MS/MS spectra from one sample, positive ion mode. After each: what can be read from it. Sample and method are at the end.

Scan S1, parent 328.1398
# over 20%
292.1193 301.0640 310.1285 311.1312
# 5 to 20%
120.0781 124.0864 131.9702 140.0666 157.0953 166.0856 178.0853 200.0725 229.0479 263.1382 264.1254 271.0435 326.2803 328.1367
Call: Ion formula probably C16H18N5O3+. RT = 73 s.
Fragment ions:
  124.0864 = C6H10N3+
  166.0856 = C9H12NO2+
  178.0853 = C10H12NO2+
  264.1254 = C15H14N5+
  292.1193 = C16H14N5O+
  310.1285 = C16H16N5O2+
  328.1367 = C16H18N5O3+ (precursor)

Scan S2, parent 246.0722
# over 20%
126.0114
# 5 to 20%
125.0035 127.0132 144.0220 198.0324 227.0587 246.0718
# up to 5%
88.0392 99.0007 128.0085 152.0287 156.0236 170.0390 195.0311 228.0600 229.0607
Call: Reads as iron adduct ion (FeC10H22OS+). RT = 37 s

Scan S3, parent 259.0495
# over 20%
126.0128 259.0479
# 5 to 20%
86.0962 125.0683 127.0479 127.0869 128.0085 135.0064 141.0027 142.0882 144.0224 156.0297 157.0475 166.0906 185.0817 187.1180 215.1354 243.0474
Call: Likely formula C8H10N4O4S ([M+H]+, ion C8H11N4O4S+). A better scan would help confirm this. RT = 42 s.
Ranked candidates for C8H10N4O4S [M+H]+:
  CON=C(C(=O)NCC(=O)O)c1csc(N)n1 (in silico) 14%
  none of these 86%
Fragment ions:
  127.0869 = C6H11N2O+
  128.0085 = C3H2N3O3+
  144.0224 = C4H6N3OS+
  156.0297 = C6H6NO4+
  157.0475 = C5H7N3O3+•
  259.0479 = C8H11N4O4S+ (precursor)

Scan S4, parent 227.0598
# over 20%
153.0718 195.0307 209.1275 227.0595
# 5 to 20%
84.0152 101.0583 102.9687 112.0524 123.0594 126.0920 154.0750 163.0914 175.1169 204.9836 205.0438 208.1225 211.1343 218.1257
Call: Fragments with one fitting formula: 126.0920 C7H12NO+. RT = 49 s

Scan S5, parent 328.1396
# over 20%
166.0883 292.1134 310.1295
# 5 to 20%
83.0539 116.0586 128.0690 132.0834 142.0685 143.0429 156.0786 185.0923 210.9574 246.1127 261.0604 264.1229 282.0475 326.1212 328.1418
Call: Ion formula probably C16H18N5O3+. RT = 74 s.
Fragment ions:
  185.0923 = C8H13N2O3+
  246.1127 = C14H16NO3+
  264.1229 = C15H14N5+
  310.1295 = C16H16N5O2+
  328.1418 = C16H18N5O3+ (precursor)

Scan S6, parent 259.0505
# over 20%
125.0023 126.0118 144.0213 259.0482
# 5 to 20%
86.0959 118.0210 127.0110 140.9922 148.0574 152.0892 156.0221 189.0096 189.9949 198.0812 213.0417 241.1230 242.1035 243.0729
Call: Likely formula C8H10N4O4S ([M+H]+, ion C8H11N4O4S+). A better scan would help confirm this. RT = 44 s.
Ranked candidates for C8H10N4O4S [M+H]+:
  CON=C(C(=O)NCC(=O)O)c1csc(N)n1 (in silico) 14%
  none of these 86%
Fragment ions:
  126.0118 = C4H4N3S+
  140.9922 = C4HN2O4+
  144.0213 = C4H6N3OS+
  156.0221 = C5H6N3OS+
  259.0482 = C8H11N4O4S+ (precursor)

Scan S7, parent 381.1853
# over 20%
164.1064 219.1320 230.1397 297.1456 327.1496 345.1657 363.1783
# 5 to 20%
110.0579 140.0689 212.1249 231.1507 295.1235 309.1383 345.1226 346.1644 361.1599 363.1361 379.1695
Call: Precursor loses 2 H2O to 345.1657, C6H10O5 to 219.1320. RT = 49 s

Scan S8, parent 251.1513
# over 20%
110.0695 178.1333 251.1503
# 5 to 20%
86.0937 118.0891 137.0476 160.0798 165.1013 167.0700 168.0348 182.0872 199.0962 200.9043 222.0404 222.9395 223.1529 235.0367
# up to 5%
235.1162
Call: Ion formula probably C12H19N4O2+. A better scan would help confirm this. RT = 76 s

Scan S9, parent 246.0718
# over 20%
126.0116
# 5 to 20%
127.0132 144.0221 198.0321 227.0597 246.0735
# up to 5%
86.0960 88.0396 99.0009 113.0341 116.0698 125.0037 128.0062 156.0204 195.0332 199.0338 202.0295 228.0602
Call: Reads as iron adduct ion (FeC10H22OS+). RT = 36 s

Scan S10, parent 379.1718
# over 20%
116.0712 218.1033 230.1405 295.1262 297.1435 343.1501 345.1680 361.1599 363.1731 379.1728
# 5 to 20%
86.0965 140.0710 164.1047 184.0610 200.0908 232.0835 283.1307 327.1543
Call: Precursor loses H2O to 361.1599, 2 H2O to 343.1501. Fragments with one fitting formula: 140.0710 C7H10NO2+, 116.0712 C5H10NO2+, 86.0965 C5H12N+. Often a marker: 86.0965 (leucine or isoleucine immonium); isomers are possible. RT = 41 s

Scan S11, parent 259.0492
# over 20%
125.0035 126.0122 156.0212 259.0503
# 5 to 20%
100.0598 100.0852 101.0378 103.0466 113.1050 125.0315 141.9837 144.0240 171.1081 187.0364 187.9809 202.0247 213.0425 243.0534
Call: Likely formula C8H10N4O4S ([M+H]+, ion C8H11N4O4S+). A better scan would help confirm this. RT = 43 s.
Ranked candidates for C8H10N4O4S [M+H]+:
  CON=C(C(=O)NCC(=O)O)c1csc(N)n1 (in silico) 14%
  none of these 86%
Fragment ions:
  125.0035 = C4H3N3S+•
  126.0122 = C4H4N3S+
  156.0212 = C5H6N3OS+
  213.0425 = C7H9N4O2S+
  259.0503 = C8H11N4O4S+ (precursor)

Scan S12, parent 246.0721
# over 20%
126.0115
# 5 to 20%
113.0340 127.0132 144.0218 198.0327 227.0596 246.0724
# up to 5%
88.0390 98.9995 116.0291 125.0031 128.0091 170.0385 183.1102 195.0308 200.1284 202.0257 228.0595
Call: Reads as iron adduct ion (FeC10H22OS+). RT = 35 s

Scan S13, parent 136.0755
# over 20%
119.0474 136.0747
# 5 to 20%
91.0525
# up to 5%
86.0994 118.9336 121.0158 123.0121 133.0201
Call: Composition C8H10NO+; not identified further. A better scan would help confirm this. RT = 34 s

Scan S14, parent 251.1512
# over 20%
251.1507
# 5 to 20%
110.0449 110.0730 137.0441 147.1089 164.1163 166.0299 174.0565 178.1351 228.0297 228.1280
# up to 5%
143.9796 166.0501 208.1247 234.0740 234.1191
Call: Ion formula probably C12H19N4O2+. A better scan would help confirm this. RT = 75 s

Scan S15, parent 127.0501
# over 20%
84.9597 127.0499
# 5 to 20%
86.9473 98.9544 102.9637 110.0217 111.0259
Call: Ion formula probably C5H7N2O2+. A better scan would help confirm this. RT = 79 s

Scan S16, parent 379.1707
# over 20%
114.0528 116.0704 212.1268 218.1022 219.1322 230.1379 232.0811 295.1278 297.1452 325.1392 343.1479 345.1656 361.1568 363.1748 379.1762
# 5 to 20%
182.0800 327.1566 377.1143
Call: Tentative formulas, best first: C15H27N2O9+ 0.74. Top candidate: [M+H]+ of C15H26N2O9. Assuming C15H27N2O9+: main product ions: 343.1479 C15H23N2O7+, 325.1392 C15H21N2O6+, 297.1452 C14H21N2O5+, 295.1278 C14H19N2O5+, 232.0811 C9H14NO6+, 230.1379 C11H20NO4+, 219.1322 C9H19N2O4+, 218.1022 C9H16NO5+, 212.1268 C11H18NO3+, 182.0800 C9H12NO3+, 116.0704 C5H10NO2+. Precursor loses 2 H2O to 343.1479, 3 H2O to 325.1392. RT = 42 s

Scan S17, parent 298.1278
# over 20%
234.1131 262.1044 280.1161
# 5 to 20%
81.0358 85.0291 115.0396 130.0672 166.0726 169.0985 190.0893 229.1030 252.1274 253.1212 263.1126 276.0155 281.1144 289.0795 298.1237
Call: Likely formula C14H19NO6 ([M+H]+, ion C14H20NO6+). RT = 86 s

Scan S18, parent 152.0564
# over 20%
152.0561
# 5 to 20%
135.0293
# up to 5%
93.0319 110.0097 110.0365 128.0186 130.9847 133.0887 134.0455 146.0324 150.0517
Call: Ion formula probably C5H6N5O+. A better scan would help confirm this. RT = 41 s.
Fragment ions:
  93.0319 = C4H3N3+•
  134.0455 = C5H4N5+
  135.0293 = C5H3N4O+

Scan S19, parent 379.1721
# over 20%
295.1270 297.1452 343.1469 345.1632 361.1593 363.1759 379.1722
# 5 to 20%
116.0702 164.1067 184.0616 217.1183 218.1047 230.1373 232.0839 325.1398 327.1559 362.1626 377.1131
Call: Tentative formulas, best first: C15H27N2O9+ 0.25. Precursor loses 3 H2O to 325.1398, C6H10O5 to 217.1183. Fragments with one fitting formula: 116.0702 C5H10NO2+. RT = 43 s

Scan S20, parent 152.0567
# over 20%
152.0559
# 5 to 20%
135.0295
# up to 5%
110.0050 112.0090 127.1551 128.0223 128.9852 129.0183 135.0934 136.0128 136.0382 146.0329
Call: Ion formula probably C5H6N5O+. RT = 41 s

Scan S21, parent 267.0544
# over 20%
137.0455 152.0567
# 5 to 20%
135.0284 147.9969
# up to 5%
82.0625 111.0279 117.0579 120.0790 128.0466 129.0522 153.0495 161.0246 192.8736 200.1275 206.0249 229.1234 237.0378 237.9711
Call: Tentative formulas, best first: C10H11N4O3S+ 0.30. RT = 58 s

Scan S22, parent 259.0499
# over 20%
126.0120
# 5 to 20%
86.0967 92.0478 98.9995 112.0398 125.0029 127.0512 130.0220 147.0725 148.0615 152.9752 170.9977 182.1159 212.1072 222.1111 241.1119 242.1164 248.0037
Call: Fragments with one fitting formula: 112.0398 C5H6NO2+. RT = 43 s

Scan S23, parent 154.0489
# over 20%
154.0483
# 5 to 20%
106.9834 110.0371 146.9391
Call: Ion formula probably C7H8NO3+. RT = 89 s

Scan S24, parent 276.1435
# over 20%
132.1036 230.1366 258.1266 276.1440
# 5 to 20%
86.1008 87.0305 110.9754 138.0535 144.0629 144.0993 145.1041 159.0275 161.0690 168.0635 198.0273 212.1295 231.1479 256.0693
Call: Ion formula probably C12H22NO6+. RT = 39 s

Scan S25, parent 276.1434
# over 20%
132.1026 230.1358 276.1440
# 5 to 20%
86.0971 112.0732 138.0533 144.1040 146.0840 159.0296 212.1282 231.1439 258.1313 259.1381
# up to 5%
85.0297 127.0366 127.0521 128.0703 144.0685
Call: Composition C12H22NO6+; not identified further. A better scan would help confirm this. RT = 40 s

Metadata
Sample origin: Homo sapiens
MS platform: maXis
Preparation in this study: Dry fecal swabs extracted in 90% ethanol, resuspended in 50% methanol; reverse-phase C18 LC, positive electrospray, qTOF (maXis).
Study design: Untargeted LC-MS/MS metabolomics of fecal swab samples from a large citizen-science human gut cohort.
Clinical group: unhealthy (not otherwise specified)
Material: feces
Extract: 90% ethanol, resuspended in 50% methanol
Study: AmericanGut3K dataset
Repository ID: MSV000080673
